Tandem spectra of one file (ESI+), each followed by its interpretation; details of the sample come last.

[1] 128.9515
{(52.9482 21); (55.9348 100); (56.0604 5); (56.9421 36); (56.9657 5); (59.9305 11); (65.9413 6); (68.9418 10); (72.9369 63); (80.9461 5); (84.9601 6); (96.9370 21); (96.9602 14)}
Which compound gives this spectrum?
Likely inorganic or metal-containing ion. Confidence 0.80.

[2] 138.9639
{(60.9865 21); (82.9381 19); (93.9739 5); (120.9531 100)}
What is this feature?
Likely inorganic or metal-containing ion. Confidence 0.80.

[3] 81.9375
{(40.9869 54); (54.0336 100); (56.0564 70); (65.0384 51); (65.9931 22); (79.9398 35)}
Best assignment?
No confident formula. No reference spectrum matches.

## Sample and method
Species: Homo sapiens
MS platform: 6545 Q-TOF LC/MS
Dataset: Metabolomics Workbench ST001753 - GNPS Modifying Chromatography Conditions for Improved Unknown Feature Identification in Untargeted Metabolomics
